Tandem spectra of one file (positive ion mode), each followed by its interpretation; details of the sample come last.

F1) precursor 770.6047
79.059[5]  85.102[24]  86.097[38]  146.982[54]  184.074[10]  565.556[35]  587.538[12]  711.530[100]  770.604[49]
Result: Composition C42H86NNaO7P+; not identified further. This ion alone may not settle the call. Observed at 11.4 min. CE 25.

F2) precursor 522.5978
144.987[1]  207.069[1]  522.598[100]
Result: Ion formula probably C36H76N+. This scan alone may not settle the call. Observed at 11.0 min. CE 25.

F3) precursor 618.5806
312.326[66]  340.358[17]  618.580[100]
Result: Composition C38H77NNaO3+; not identified further. This ion alone may not settle the call. Observed at 11.4 min. CE 25.

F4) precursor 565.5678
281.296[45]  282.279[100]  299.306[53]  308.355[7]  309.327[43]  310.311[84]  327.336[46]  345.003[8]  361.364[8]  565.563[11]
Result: Composition C36H73N2O2+; not identified further. Observed at 11.2 min. CE 25.

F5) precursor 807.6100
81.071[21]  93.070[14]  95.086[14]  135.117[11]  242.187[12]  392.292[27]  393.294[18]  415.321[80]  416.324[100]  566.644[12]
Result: Composition C47H85NO7P+; not identified further. The selected precursor is its M+1 isotope peak. The spectrum may be mixed. Observed at 11.3 min. CE 25.

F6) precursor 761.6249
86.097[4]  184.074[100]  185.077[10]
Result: Probably PC O-35:1, C43H86NO7P, as [M+H]+. The selected precursor is its M+1 isotope peak. Estimated probability 0.86. The spectrum may be mixed. Observed at 10.9 min. CE 25.

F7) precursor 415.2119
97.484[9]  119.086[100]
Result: Ion formula probably C24H31O6+. Estimated probability 0.68. Observed at 11.3 min. CE 25.
Ranked candidates for C24H30O6 [M+H]+: Dimethyldibenzylidene sorbitol, Cc1ccc(C2OC3COC(c4ccc(C)c(C)c4)OC3C(C(O)CO)O2)cc1C (0.30); CCc1ccc(C2OC3COC(c4ccc(CC)cc4)OC3C(C(O)CO)O2)cc1 (0.05); not listed (0.65)
Assigned peaks: 119.086: C9H11+

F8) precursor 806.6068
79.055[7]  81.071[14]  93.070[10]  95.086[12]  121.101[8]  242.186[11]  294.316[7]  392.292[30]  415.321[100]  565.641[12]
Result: Composition C47H85NO7P+; not identified further. The spectrum may be mixed. Observed at 11.3 min. CE 25.

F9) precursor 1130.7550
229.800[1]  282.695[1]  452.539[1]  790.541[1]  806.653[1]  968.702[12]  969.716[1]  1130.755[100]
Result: Tentatively CCCCCCCCCCCCCC=CC(O)C(COC1OC(COC2OC(CO)C(OC3OC(CO)C(O)C(O)C3O)C(O)C2O)C(O)C(O)C1O)NC(=O)CCCCCCCCCCCCCCCCCCCCC or a related isomer (C58H109NO18, [M+Na]+). Estimated probability 0.51. Observed at 11.3 min. CE 25.
Ranked candidates for C58H109NO18 [M+Na]+: CCCCCCCCCCCCCC=CC(O)C(COC1OC(CO)C(OC2OC(CO)C(OC3OC(CO)C(O)C(O)C3O)C(O)C2O)C(O)C1O)NC(=O)CCCCCCCCCCCCCCCCCCCCC (0.22); CCCCCCCCCCCCCC=CC(O)C(COC1OC(COC2OC(CO)C(OC3OC(CO)C(O)C(O)C3O)C(O)C2O)C(O)C(O)C1O)NC(=O)CCCCCCCCCCCCCCCCCCCCC (0.20); iGb3Cer d18:1/22:0, CCCCCCCCCCCCCC=CC(O)C(COC1OC(CO)C(OC2OC(CO)C(O)C(OC3OC(CO)C(O)C(O)C3O)C2O)C(O)C1O)NC(=O)CCCCCCCCCCCCCCCCCCCCC (0.14); iGb3Cer d18:0/22:1, CCCCCCCCC=CCCCCCCCCCCCC(=O)NC(COC1OC(CO)C(OC2OC(CO)C(O)C(OC3OC(CO)C(O)C(O)C3O)C2O)C(O)C1O)C(O)CCCCCCCCCCCCCCC (0.11); Gb3Cer d18:0/22:1, CCCCCCCCC=CCCCCCCCCCCCC(=O)NC(COC1OC(CO)C(OC2OC(CO)C(OC3OC(CO)C(O)C(O)C3O)C(O)C2O)C(O)C1O)C(O)CCCCCCCCCCCCCCC (0.06); not listed (0.27)
Assigned peaks: 806.653: C46H89NNaO8+; 1130.755: C58H109NNaO18+ precursor

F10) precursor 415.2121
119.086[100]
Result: Ion formula probably C24H31O6+. Estimated probability 0.71. Observed at 11.0 min. CE 25.
Ranked candidates for C24H30O6 [M+H]+: Dimethyldibenzylidene sorbitol, Cc1ccc(C2OC3COC(c4ccc(C)c(C)c4)OC3C(C(O)CO)O2)cc1C (0.20); CCc1ccc(C2OC3COC(c4ccc(CC)cc4)OC3C(C(O)CO)O2)cc1 (0.08); not listed (0.72)
Assigned peaks: 119.086: C9H11+

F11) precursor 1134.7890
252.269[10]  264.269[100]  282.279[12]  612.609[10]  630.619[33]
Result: Composition C60H112NO18+; not identified further. Observed at 11.2 min. CE 25.

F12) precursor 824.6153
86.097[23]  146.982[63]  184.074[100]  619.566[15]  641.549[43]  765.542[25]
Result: Ion formula probably C45H88NNaO8P+. Class: Glycerophospholipids. Estimated probability 0.83. Observed at 11.2 min. CE 25.
Assigned peaks: 86.097: C5H12N+; 146.982: C2H5NaO4P+; 619.566: C38H76NaO4+; 641.549: C40H74NaO4+; 765.542: C42H79NaO8P+ loss of C3H9N

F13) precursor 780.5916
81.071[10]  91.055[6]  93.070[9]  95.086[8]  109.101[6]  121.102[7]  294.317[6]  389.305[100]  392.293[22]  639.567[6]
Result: Composition C45H83NO7P+; not identified further. Observed at 11.2 min. CE 25.

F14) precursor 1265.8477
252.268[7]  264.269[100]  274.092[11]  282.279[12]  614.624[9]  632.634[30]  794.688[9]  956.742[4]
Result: Composition C65H121N2O21+; not identified further. Observed at 11.0 min. CE 25.

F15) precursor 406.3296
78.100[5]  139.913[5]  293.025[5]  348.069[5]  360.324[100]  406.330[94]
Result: Ion formula probably C23H45NNaO3+. This scan alone may not settle the call. Observed at 11.2 min. CE 25.

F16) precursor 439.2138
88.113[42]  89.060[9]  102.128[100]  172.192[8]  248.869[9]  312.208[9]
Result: Small ions: 102.128 C6H16N+, 89.060 C4H9O2+, 88.113 C5H14N+. No formula scored well. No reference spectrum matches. Observed at 11.3 min. CE 25.

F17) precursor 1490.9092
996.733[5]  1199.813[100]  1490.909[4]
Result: Likely formula C73H133N3O26 ([M+Na]+, ion C73H133N3NaO26+). Estimated probability 0.83. Observed at 10.9 min. CE 25.
Ranked candidates for C73H133N3O26 [M+Na]+: GM2 d18:1/24:0, CCCCCCCCCCCCCC=CC(O)C(COC1OC(CO)C(OC2OC(CO)C(OC3OC(CO)C(O)C(O)C3NC(C)=O)C(OC3(C(=O)O)CC(O)C(NC(C)=O)C(C(O)C(O)CO)O3)C2O)C(O)C1O)NC(=O)CCCCCCCCCCCCCCCCCCCCCCC (0.15); GM2 d20:1/22:0, CCCCCCCCCCCCCCCC=CC(O)C(COC1OC(CO)C(OC2OC(CO)C(OC3OC(CO)C(O)C(O)C3NC(C)=O)C(OC3(C(=O)O)CC(O)C(NC(C)=O)C(C(O)C(O)CO)O3)C2O)C(O)C1O)NC(=O)CCCCCCCCCCCCCCCCCCCCC (0.04); not listed (0.81)

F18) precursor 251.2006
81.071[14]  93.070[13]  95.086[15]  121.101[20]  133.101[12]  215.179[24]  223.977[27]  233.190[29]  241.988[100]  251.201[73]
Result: Composition C16H27O2+; not identified further. Observed at 11.4 min. CE 25.

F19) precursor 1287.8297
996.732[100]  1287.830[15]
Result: Tentatively GM3 d20:1/22:0, CCCCCCCCCCCCCCCC=CC(O)C(COC1OC(CO)C(OC2OC(CO)C(O)C(OC3(C(=O)O)CC(O)C(NC(C)=O)C(C(O)C(O)CO)O3)C2O)C(O)C1O)NC(=O)CCCCCCCCCCCCCCCCCCCCC or a related isomer (C65H120N2O21, [M+Na]+). Class: Sphingolipids. Estimated probability 0.51. Observed at 11.0 min. CE 25.
Ranked candidates for C65H120N2O21 [M+Na]+: GM3 d18:1/24:0, CCCCCCCCCCCCCC=CC(O)C(COC1OC(CO)C(OC2OC(CO)C(O)C(OC3(C(=O)O)CC(O)C(NC(C)=O)C(C(O)C(O)CO)O3)C2O)C(O)C1O)NC(=O)CCCCCCCCCCCCCCCCCCCCCCC (0.14); CCCCCCCCCCCCCCCCCCCCCC=CC(O)C(COC1OC(CO)C(OC2OC(CO)C(O)C(OC3(C(=O)O)CC(O)C(NC(C)=O)C(C(O)C(O)CO)O3)C2O)C(O)C1O)NC(=O)CCCCCCCCCCCCCCC (0.05); CCCCCCCCCCCCCCCCCCCC=CC(O)C(COC1OC(CO)C(OC2OC(CO)C(O)C(OC3(C(=O)O)CC(O)C(NC(C)=O)C(C(O)C(O)CO)O3)C2O)C(O)C1O)NC(=O)CCCCCCCCCCCCCCCCC (0.04); GM3 d20:1/22:0, CCCCCCCCCCCCCCCC=CC(O)C(COC1OC(CO)C(OC2OC(CO)C(O)C(OC3(C(=O)O)CC(O)C(NC(C)=O)C(C(O)C(O)CO)O3)C2O)C(O)C1O)NC(=O)CCCCCCCCCCCCCCCCCCCCC (0.03); not listed (0.74)

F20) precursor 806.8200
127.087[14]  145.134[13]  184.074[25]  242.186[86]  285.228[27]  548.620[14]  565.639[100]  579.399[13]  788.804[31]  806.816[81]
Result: Small ions: 145.134 C7H17N2O+, 127.087 C6H11N2O+. No formula scored well. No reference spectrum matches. Observed at 11.2 min. CE 25.

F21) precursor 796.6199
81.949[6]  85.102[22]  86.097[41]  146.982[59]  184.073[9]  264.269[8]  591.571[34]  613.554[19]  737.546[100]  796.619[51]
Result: Ion formula probably C44H88NNaO7P+. Class: Glycerophospholipids. Estimated probability 0.76. Observed at 11.4 min. CE 25.
Assigned peaks: 85.102: C6H13+; 86.097: C5H12N+; 146.982: C2H5NaO4P+; 591.571: C37H76NaO3+; 796.619: C44H88NNaO7P+ precursor

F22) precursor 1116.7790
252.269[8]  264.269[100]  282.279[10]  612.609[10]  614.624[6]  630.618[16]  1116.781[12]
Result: Ion formula probably C60H110NO17+. This ion alone may not settle the call. Observed at 11.2 min. CE 25.

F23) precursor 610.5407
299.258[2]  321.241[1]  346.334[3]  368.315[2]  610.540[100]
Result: Reads as siloxane background ion. This scan alone may not settle the call. Estimated probability 0.93. Observed at 11.1 min. CE 25.

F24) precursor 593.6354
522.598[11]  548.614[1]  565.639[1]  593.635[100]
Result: Ion formula probably C39H81N2O+. Observed at 11.4 min. CE 25.

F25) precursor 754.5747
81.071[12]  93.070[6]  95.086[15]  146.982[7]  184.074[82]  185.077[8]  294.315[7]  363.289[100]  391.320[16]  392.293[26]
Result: Composition C43H81NO7P+; not identified further. Class: Glycerophospholipids. Estimated probability 0.99. Observed at 11.0 min. CE 25.
Assigned peaks: 81.071: C6H9+; 93.070: C7H9+; 95.086: C7H11+; 184.074: C5H15NO4P+; 392.293: C24H40O4+•

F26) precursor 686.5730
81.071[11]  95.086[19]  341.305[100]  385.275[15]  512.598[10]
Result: Composition C43H76NO5+; not identified further. Observed at 11.4 min. CE 25.

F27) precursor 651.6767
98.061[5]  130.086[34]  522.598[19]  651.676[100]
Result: Tentative formulas, best first: C42H87N2O2+ (78% of fragment height). The first would be C42H86N2O2 as [M+H]+. Assuming C42H87N2O2+: assigned ions: 522.598 C36H76N+, 130.086 C6H12NO2+, 98.061 C5H8NO+. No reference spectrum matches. Observed at 11.3 min. CE 25.

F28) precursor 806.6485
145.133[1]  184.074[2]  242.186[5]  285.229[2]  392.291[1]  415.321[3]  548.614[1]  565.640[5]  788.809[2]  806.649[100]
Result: No formula scored well. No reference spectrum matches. Observed at 11.2 min. CE 25.

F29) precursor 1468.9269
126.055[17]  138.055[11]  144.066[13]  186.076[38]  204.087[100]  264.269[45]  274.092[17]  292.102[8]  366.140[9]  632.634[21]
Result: Tentatively GM2 d18:1/24:0, CCCCCCCCCCCCCC=CC(O)C(COC1OC(CO)C(OC2OC(CO)C(OC3OC(CO)C(O)C(O)C3NC(C)=O)C(OC3(C(=O)O)CC(O)C(NC(C)=O)C(C(O)C(O)CO)O3)C2O)C(O)C1O)NC(=O)CCCCCCCCCCCCCCCCCCCCCCC or a related isomer (C73H133N3O26, [M+H]+). Class: Sphingolipids. Estimated probability 0.53. Observed at 10.9 min. CE 25.
Ranked candidates for C73H133N3O26 [M+H]+: GM2 d18:1/24:0, CCCCCCCCCCCCCC=CC(O)C(COC1OC(CO)C(OC2OC(CO)C(OC3OC(CO)C(O)C(O)C3NC(C)=O)C(OC3(C(=O)O)CC(O)C(NC(C)=O)C(C(O)C(O)CO)O3)C2O)C(O)C1O)NC(=O)CCCCCCCCCCCCCCCCCCCCCCC (0.37); not listed (0.63)
Assigned peaks: 126.055: C6H8NO2+; 138.055: C7H8NO2+; 144.066: C6H10NO3+; 186.076: C8H12NO4+; 204.087: C8H14NO5+

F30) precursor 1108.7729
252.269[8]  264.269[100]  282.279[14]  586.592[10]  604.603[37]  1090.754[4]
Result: Composition C58H110NO18+; not identified further. Observed at 11.3 min. CE 25.

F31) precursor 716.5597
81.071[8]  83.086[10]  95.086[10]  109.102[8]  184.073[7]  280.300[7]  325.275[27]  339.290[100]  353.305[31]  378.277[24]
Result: Composition C40H79NO7P+; not identified further. Observed at 10.9 min. CE 25.

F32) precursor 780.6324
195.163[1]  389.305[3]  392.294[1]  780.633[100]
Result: Probably HexCer 38:0;O2, C44H87NO8, as [M+Na]+. This ion alone may not settle the call. Estimated probability 0.79. Observed at 11.3 min. CE 25.
Assigned peaks: 389.305: C23H42NaO3+; 780.633: C44H87NNaO8+ precursor

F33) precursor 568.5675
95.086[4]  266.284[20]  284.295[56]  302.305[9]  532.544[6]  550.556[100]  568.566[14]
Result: Composition C36H74NO3+; not identified further. Observed at 11.1 min. CE 25.

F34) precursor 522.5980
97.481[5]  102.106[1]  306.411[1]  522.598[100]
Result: Ion formula probably C36H76N+. This scan alone may not settle the call. Observed at 11.1 min. CE 25.

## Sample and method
Source: Homo sapiens
Instrument: Thermo Q Exactive Orbitrap
Method: positive ion mode
Material: renal cancer cells
Medium: DMEM with 10% fetal bovine serum
Extract: methanol-chloroform lipid extraction
Strain: RCC4
Genotype: STBD1 knockdown (shSTBD1)
Data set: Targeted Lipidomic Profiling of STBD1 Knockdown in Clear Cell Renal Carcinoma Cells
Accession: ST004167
